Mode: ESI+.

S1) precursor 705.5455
strong (>30%): 57.0703 [C4H9+] 71.0857 [C5H11+] 89.0597 [C4H9O2+] 133.0859 [C6H13O3+]
medium (5-30%): 58.0738 69.0703 [C5H9+] 72.0892 73.0650 [C4H9O+] 81.0701 [C6H9+] 85.1012 [C6H13+] 86.1047 87.0442 [C4H7O2+] 90.0630 91.0640 97.1009 [C7H13+] 99.1169 [C7H15+] 107.0854 [C8H11+] 117.0912 [C6H13O2+] 125.0958 [C8H13O+] 134.0892 135.0906 177.1118 [C8H17O4+]
weak (<5%): 55.0549 [C4H7+] 88.0478 125.1526 163.1124 177.1262 227.1266 237.1526 411.4534 441.6662
What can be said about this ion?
Best ion formula, uncertain: C34H77N2O12+. Another ion of the same compound would help confirm this. Confidence 0.55. RT = 429 s

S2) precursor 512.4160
strong (>30%): 57.0703 [C4H9+] 71.0858 [C5H11+] 89.0597 [C4H9O2+] 133.0859 [C6H13O3+]
medium (5-30%): 69.0701 [C5H9+] 83.0857 [C6H11+] 85.1012 [C6H13+] 90.0629 95.0854 [C7H11+] 97.1012 [C7H13+] 121.1017 177.1122 [C8H17O4+] 495.3861
weak (<5%): 55.0549 58.0738 73.0651 [C4H9O+] 81.0700 [C6H9+] 86.1042 87.0442 107.0862 111.1170 135.0914 137.1476 151.1280 191.1792 283.1744 327.2024
Annotation?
[M+NH4]+ of C26H54O8; a weak lead is Dodecylheptaglycol, CCCCCCCCCCCCOCCOCCOCCOCCOCCOCCOCCO or something close to it. Likely class: Organooxygen compounds. Confidence 0.53. RT = 430 s.
Possible structures for C26H54O8 [M+NH4]+ (probability): Dodecylheptaglycol, CCCCCCCCCCCCOCCOCCOCCOCCOCCOCCOCCO 0.53; not listed 0.47

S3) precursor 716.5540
strong (>30%): 57.0703 [C4H9+] 71.0858 [C5H11+] 85.1012 [C6H13+] 89.0597 [C4H9O2+] 133.0858 [C6H13O3+]
medium (5-30%): 69.0702 [C5H9+] 73.0650 [C4H9O+] 83.0856 [C6H11+] 87.0440 [C4H7O2+] 99.1166 [C7H15+] 103.0388 [C4H7O3+] 117.0908 [C6H13O2+] 177.1119 [C8H17O4+]
weak (<5%): 97.1010 [C7H13+] 107.0702 111.1169 113.1323 125.1325 127.1481 131.0703 175.0963 221.1387 447.3454
Annotation?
[M+NH4]+ of C36H74O12; a weak lead is CCCCCCCCCCCCCCOCCOCCOCCOCCOCCOCCOCCOCCOCCOCCOCCO or something close to it. Confidence 0.56. RT = 430 s.
Possible structures for C36H74O12 [M+NH4]+ (probability): CCCCCCCCCCCCCCOCCOCCOCCOCCOCCOCCOCCOCCOCCOCCOCCO 0.56; not listed 0.44

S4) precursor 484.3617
strong (>30%): 57.0703 [C4H9+] 71.0858 [C5H11+] 89.0597 133.0858
medium (5-30%): 58.0737 72.0891 85.1012 [C6H13+] 86.1046 90.0630 91.0636 134.0892 135.0904 177.1120 178.1156 283.1747 284.1784 285.1801 385.3085 431.3152 [C27H43O4+] 467.3848
weak (<5%): 69.0702 [C5H9+] 73.0649 81.0699 83.0856 87.0441 97.1012 [C7H13+] 99.1168 [C7H15+] 107.0704 109.1010 111.1167 113.1322 179.1168 375.3250 [C25H43O2+] 403.3200 [C26H43O3+]
Identity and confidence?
Likely formula C27H46O6 ([M+NH4]+, ion C27H50NO6+). Confidence 0.77. RT = 430 s

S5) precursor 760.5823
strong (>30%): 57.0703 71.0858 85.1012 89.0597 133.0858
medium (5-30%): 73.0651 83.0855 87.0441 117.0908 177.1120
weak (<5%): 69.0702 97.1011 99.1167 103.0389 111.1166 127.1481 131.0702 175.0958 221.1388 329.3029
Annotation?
By mass alone: 133.0858 C6H13O3+, 117.0908 C6H13O2+, 89.0597 C4H9O2+, 87.0441 C4H7O2+, 85.1012 C6H13+, 83.0855 C6H11+, 73.0651 C4H9O+, 71.0858 C5H11+, 57.0703 C4H9+. Commonly read as 133.0858 (polyethylene glycol unit), 89.0597 (polyethylene glycol unit), though other structures fit. RT = 431 s

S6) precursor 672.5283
strong (>30%): 57.0703 [C4H9+] 71.0858 [C5H11+] 85.1012 [C6H13+] 89.0597 [C4H9O2+] 133.0858 [C6H13O3+]
medium (5-30%): 69.0702 [C5H9+] 73.0650 [C4H9O+] 83.0855 [C6H11+] 87.0441 [C4H7O2+] 103.0389 [C4H7O3+] 117.0910 [C6H13O2+] 177.1120 [C8H17O4+]
weak (<5%): 59.0495 97.1010 [C7H13+] 99.1167 [C7H15+] 107.0702 111.1166 113.1324 127.1478 131.0701 147.0654 221.1381 329.3048
What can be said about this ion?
[M+NH4]+ of C34H70O11; a weak lead is CCCCCCCCCCCCCCOCCOCCOCCOCCOCCOCCOCCOCCOCCOCCO or something close to it. Likely class: Organooxygen compounds. Confidence 0.59. RT = 432 s.
Possible structures for C34H70O11 [M+NH4]+ (probability): CCCCCCCCCCCCCCOCCOCCOCCOCCOCCOCCOCCOCCOCCOCCO 0.59; not listed 0.41

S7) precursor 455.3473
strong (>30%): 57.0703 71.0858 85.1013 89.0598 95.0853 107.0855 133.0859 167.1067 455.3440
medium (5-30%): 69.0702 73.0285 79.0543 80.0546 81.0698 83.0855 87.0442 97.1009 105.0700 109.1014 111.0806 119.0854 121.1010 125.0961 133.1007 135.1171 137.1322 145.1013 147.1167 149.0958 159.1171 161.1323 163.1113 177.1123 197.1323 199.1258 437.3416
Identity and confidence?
By mass alone: 167.1067 C10H15O2+, 163.1113 C11H15O+, 161.1323 C12H17+, 159.1171 C12H15+, 149.0958 C10H13O+, 147.1167 C11H15+, 145.1013 C11H13+, 137.1322 C10H17+, 135.1171 C10H15+, 133.1007 C10H13+, 133.0859 C6H13O3+, 125.0961 C8H13O+, 119.0854 C9H11+, 111.0806 C7H11O+, 109.1014 C8H13+, 107.0855 C8H11+, 105.0700 C8H9+, 97.1009 C7H13+, 95.0853 C7H11+, 89.0598 C4H9O2+, 87.0442 C4H7O2+, 85.1013 C6H13+, 83.0855 C6H11+, 81.0698 C6H9+, 79.0543 C6H7+, 73.0285 C3H5O2+, 71.0858 C5H11+, 69.0702 C5H9+, 57.0703 C4H9+. Commonly read as 133.0859 (polyethylene glycol unit), 89.0598 (polyethylene glycol unit), though other structures fit. RT = 432 s

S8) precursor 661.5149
strong (>30%): 57.0703 [C4H9+] 71.0859 [C5H11+] 89.0598 133.0858
medium (5-30%): 58.0737 69.0702 [C5H9+] 72.0892 83.0857 [C6H11+] 85.1013 [C6H13+] 86.1048 87.0442 [C4H7O2+] 90.0629 91.0640 95.0854 [C7H11+] 117.0914 [C6H13O2+] 125.0961 [C8H13O+] 134.0891 135.0906 149.0961 [C10H13O+] 177.1120 179.1168 588.2656
weak (<5%): 77.0524 145.1008 [C11H13+] 277.9021
Annotation?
Best ion formula, uncertain: C39H69N2O6+. The call may need more than this one scan. Confidence 0.53. RT = 432 s

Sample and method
Source given for the study: environmental samples
Mass spectrometer: Q Exactive
Method: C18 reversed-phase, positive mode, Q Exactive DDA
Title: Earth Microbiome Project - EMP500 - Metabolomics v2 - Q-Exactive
